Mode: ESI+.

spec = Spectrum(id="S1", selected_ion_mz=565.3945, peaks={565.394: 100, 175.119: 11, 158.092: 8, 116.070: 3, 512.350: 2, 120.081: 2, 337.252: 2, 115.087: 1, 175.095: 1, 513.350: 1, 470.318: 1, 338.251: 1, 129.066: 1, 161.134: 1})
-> C30H53N4O6+; most likely C30H52N4O6 as [M+H]+. No structure assigned. Class: Steroids and steroid derivatives. tR 255 s.
Peak formulas, by exact mass: m/z 565.394 C30H53N4O6+ precursor; m/z 512.350 C30H46N3O4+ (2 H2O + NH3 lost); m/z 175.119 C6H15N4O2+; m/z 158.092 C6H12N3O2+; m/z 129.066 C5H9N2O2+; m/z 120.081 C8H10N+; m/z 116.070 C5H10NO2+; m/z 115.087 C5H11N2O+

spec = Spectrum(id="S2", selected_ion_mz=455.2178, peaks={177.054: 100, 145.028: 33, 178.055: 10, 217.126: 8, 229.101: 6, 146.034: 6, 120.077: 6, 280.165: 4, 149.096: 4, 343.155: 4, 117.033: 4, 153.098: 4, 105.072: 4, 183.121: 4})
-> Tentative composition C25H31N2O6+. A better scan would help confirm this. tR 270 s.
Possible structures for C25H30N2O6 [M+H]+ (probability): COc1cc(C=CC(=O)NCCCCCNC(=O)C=Cc2ccc(O)c(OC)c2)ccc1O (in silico), p=13%; none of these, p=87%
Peak formulas, by exact mass: m/z 343.155 C20H23O5+; m/z 229.101 C18H13+; m/z 177.054 C10H9O3+; m/z 149.096 C10H13O+; m/z 145.028 C9H5O2+; m/z 117.033 C8H5O+

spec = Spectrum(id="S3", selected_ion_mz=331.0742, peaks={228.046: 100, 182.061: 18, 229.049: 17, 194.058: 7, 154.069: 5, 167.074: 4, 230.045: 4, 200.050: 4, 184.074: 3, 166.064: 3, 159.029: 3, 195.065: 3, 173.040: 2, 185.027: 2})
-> Tentative composition C16H15N2O4S+. tR 296 s.
Peak formulas, by exact mass: m/z 230.045 C12H8NO4+; m/z 228.046 C10H12O4S+•

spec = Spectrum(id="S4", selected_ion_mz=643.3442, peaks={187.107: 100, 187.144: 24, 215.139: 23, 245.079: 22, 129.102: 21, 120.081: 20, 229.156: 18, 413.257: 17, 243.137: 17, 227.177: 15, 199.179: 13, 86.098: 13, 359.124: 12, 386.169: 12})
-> Fragments with one fitting formula: 120.081 C8H10N+. tR 253 s.

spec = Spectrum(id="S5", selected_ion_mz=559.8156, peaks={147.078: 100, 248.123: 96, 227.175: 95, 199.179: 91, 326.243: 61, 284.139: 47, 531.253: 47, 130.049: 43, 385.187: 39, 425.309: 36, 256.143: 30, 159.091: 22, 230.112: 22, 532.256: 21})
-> Fragments with one fitting formula: 159.091 C10H11N2+, 130.049 C5H8NO3+. tR 263 s.

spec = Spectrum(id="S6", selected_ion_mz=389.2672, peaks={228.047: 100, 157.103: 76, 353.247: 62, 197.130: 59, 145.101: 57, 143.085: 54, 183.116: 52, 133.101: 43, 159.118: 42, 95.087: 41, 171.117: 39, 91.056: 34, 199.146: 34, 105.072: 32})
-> The ion is C24H37O4+. tR 267 s.

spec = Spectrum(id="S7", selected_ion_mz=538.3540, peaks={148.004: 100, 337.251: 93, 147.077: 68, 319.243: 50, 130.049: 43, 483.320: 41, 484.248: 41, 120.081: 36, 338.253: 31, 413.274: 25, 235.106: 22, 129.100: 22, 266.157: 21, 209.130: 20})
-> Fragments with one fitting formula: 120.081 C8H10N+. tR 285 s.

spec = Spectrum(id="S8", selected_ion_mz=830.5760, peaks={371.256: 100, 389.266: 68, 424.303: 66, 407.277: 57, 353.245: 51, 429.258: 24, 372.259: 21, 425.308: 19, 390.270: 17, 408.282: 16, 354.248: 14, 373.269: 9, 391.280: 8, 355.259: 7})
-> Tentatively 3-alpha-7-beta-12-keto, CC(CCC(=O)O)C1CCC2C3C(O)CC4CC(O)CCC4(C)C3CC(=O)C12C (C24H38O5, [2M+NH4]+). This ion alone may not settle the call. tR 316 s.
Peak formulas, by exact mass: m/z 429.258 C33H33+; m/z 407.277 C24H39O5+; m/z 389.266 C24H37O4+; m/z 371.256 C24H35O3+; m/z 353.245 C24H33O2+

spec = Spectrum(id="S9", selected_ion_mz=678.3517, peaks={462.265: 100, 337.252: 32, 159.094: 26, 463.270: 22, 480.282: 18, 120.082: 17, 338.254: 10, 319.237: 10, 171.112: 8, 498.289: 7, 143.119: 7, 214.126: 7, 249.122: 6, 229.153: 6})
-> Tentatively CC(CCC(=O)NCCS(=O)(=O)O)C1CCC2C3C(O)CC4CC(OC5OC(CO)C(O)C(O)C5O)CCC4(C)C3CC(O)C12C or a related isomer (C32H55NO12S, [M+H]+). Class: Steroids and steroid derivatives. A better scan would help confirm this. tR 266 s.
Possible structures for C32H55NO12S [M+H]+ (probability): CC(CCC(=O)NCCS(=O)(=O)O)C1CCC2C3C(O)CC4CC(OC5OC(CO)C(O)C(O)C5O)CCC4(C)C3CC(O)C12C, p=31%; none of these, p=69%
Peak formulas, by exact mass: m/z 498.289 C26H44NO6S+; m/z 480.282 C22H42NO10+; m/z 337.252 C24H33O+; m/z 214.126 C11H20NOS+

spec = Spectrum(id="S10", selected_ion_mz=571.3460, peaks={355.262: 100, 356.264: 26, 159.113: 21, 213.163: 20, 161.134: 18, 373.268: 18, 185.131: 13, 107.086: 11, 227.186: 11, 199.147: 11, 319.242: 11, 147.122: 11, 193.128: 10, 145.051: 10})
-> The ion is C30H51O10+. Much of the strong signal is not assigned to this ion. tR 280 s.

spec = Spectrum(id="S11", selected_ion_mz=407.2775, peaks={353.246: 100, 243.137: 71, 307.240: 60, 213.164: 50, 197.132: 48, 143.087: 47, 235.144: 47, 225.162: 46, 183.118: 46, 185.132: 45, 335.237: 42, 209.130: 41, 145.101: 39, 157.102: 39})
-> Likely 3-alpha-7-beta-12-keto, CC(CCC(=O)O)C1CCC2C3C(O)CC4CC(O)CCC4(C)C3CC(=O)C12C (C24H38O5, [M+H]+). tR 306 s.

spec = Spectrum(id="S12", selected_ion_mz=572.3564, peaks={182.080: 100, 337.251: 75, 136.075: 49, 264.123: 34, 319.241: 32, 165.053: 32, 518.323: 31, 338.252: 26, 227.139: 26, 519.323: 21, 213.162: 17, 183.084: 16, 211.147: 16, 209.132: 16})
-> The ion is C33H50NO7+. tR 313 s.
Peak formulas, by exact mass: m/z 518.323 C30H46O7+•; m/z 337.251 C24H33O+; m/z 319.241 C24H31+; m/z 264.123 C14H18NO4+; m/z 211.147 C16H19+; m/z 209.132 C16H17+; m/z 136.075 C8H10NO+

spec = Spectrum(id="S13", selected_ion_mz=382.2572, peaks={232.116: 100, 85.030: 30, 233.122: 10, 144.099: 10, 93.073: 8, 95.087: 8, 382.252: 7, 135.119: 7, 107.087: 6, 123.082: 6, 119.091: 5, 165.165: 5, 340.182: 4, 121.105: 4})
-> Tentative composition C21H36NO5+. A better scan would help confirm this. tR 312 s.

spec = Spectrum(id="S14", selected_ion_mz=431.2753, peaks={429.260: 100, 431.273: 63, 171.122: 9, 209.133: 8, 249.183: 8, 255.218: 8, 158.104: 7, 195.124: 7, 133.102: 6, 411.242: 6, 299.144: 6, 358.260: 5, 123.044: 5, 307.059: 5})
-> Tentative composition C24H40NaO5+. A better scan would help confirm this. tR 315 s.

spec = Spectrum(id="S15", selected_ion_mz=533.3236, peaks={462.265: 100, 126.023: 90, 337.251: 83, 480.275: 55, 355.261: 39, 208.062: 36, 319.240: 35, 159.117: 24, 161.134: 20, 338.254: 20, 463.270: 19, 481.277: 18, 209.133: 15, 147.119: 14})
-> Tentatively taurohyocholic acid, CC(CCC(=O)NCCS(=O)(=O)O)C1CCC2C3C(O)C(O)C4CC(O)CCC4(C)C3CCC12C (C26H45NO7S, [M+NH4]+). tR 255 s.
Possible structures for C26H45NO7S [M+NH4]+ (probability): taurohyocholic acid, CC(CCC(=O)NCCS(=O)(=O)O)C1CCC2C3C(O)C(O)C4CC(O)CCC4(C)C3CCC12C, p=67%; CC(CCC(=O)NCCS(=O)(=O)O)C1CCC2C3(O)CCC4CC(O)CCC4(C)C3CC(O)C12C, p=5%; none of these, p=28%
Peak formulas, by exact mass: m/z 480.275 C26H42NO5S+ (2 H2O + NH3 lost); m/z 462.265 C26H40NO4S+ (H9NO3 lost); m/z 208.062 C10H10NO4+; m/z 159.117 C12H15+; m/z 147.119 C8H19S+; m/z 126.023 C2H8NO3S+

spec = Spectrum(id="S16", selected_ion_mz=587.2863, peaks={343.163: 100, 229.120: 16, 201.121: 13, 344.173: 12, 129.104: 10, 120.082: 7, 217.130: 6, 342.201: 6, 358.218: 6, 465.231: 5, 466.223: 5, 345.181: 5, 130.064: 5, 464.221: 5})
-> Tentative composition C33H39N4O6+. tR 268 s.
Possible structures for C33H38N4O6 [M+H]+ (probability): Phycourobilin, C=CC1=C(C)C(CC2=NC(=Cc3[nH]c(CC4NC(=O)C(C)=C4C=C)c(C)c3CCC(=O)O)C(CCC(=O)O)=C2C)NC1=O, p=13%; none of these, p=87%
Peak formulas, by exact mass: m/z 466.223 C27H32NO6+; m/z 465.231 C29H29N4O2+; m/z 358.218 C25H28NO+; m/z 345.181 C19H25N2O4+; m/z 344.173 C19H24N2O4+•; m/z 342.201 C16H28N3O5+; m/z 229.120 C13H15N3O+•; m/z 217.130 C8H17N4O3+

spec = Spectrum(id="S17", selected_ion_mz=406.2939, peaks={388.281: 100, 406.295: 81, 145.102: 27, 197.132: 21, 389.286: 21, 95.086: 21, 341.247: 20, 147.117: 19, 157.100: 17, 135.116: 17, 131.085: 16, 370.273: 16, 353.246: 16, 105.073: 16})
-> C24H40NO4+; most likely C24H39NO4 as [M+H]+. No structure assigned. tR 256 s.

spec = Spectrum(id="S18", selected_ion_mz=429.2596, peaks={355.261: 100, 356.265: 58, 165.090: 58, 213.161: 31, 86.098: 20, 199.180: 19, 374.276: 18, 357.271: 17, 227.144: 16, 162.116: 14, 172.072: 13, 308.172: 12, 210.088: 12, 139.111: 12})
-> Neutral losses: C2H2O3 to 355.261. tR 285 s.

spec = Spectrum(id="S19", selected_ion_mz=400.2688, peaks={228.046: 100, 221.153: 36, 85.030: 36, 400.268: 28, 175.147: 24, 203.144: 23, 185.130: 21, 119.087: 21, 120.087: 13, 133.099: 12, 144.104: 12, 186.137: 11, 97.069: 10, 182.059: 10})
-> No confident match or formula. tR 286 s.

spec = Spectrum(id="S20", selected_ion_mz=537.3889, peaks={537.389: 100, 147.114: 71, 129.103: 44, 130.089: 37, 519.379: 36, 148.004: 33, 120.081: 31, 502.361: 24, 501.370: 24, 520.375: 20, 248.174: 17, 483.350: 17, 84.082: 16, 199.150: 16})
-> The ion is C30H53N2O6+. Class: Steroids and steroid derivatives. tR 252 s.
Peak formulas, by exact mass: m/z 537.389 C30H53N2O6+ precursor; m/z 519.379 C30H51N2O5+ (H2O lost); m/z 501.370 C30H49N2O4+ (2 H2O lost); m/z 129.103 C6H13N2O+; m/z 120.081 C8H10N+; m/z 84.082 C5H10N+

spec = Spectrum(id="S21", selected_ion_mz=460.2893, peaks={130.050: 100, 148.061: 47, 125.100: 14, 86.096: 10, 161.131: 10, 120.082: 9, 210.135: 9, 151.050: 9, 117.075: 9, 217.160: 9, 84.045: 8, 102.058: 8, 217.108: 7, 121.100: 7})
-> Fragments with one fitting formula: 130.050 C5H8NO3+, 86.096 C5H12N+, 84.045 C4H6NO+. tR 270 s.

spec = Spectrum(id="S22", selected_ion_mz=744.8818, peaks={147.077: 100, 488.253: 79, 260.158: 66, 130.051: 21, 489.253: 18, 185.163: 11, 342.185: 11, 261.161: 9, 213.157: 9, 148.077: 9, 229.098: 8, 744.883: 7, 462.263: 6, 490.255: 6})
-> Fragments with one fitting formula: 130.051 C5H8NO3+. tR 283 s.

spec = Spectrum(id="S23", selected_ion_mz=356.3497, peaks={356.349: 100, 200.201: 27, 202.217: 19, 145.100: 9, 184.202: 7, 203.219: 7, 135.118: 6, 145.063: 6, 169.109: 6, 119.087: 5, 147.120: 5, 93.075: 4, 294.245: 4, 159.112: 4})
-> Fragments with one fitting formula: 145.100 C11H13+. Candidate ion formulas, none certain: C22H46NO2+ (score 0.23, explains 42%). tR 289 s.

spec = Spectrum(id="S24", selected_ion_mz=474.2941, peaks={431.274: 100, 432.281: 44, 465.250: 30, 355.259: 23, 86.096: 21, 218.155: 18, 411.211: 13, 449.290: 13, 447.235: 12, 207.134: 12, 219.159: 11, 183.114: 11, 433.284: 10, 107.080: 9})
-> Fragments with one fitting formula: 86.096 C5H12N+. tR 321 s.

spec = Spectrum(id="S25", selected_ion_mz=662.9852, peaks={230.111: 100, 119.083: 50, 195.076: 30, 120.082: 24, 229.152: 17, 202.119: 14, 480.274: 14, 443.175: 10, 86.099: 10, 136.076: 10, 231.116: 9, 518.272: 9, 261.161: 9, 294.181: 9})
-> Fragments with one fitting formula: 136.076 C8H10NO+, 120.082 C8H10N+. tR 252 s.

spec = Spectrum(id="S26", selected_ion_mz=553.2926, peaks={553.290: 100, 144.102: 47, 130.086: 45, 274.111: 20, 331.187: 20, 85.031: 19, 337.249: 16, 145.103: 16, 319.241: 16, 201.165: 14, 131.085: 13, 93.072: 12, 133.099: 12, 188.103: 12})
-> Fragments with one fitting formula: 144.102 C7H14NO2+, 131.085 C10H11+. tR 314 s.

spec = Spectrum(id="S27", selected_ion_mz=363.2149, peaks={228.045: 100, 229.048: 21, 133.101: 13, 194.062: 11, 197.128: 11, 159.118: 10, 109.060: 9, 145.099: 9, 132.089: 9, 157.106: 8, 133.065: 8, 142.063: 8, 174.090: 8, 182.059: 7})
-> Tentative composition C21H31O5+. Much of the strong signal is not assigned to this ion. tR 277 s.

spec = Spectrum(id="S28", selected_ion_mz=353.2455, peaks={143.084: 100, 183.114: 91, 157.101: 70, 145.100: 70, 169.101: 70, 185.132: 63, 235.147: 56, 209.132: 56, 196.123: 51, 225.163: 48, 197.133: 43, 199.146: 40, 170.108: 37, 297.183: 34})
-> The ion is C24H33O2+. Possibly formed in the source. tR 307 s.
Peak formulas, by exact mass: m/z 297.183 C20H25O2+ (C4H8 lost); m/z 235.147 C18H19+; m/z 225.163 C17H21+; m/z 209.132 C16H17+; m/z 197.133 C15H17+; m/z 185.132 C14H17+; m/z 170.108 C13H14+•; m/z 169.101 C13H13+; m/z 157.101 C12H13+; m/z 145.100 C11H13+

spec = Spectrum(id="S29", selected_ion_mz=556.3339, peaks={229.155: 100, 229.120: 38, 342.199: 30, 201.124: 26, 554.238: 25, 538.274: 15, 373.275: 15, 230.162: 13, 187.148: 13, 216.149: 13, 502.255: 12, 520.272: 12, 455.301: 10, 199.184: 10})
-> Tentative composition C26H46N5O8+. tR 289 s.
Peak formulas, by exact mass: m/z 342.199 C11H28N5O7+; m/z 229.155 C11H21N2O3+; m/z 229.120 C13H15N3O+•; m/z 216.149 C13H18N3+; m/z 201.124 C9H17N2O3+; m/z 187.148 C14H19+

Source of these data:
Sample origin: Mus musculus
Mass spectrometer: maXis 4G
Treatment: glycocholic acid gavage
Extract: methanol-water (7:3)
Material: ileum
Data set: Bile acids gavage experiment
Keywords: bile acids, mice
Repository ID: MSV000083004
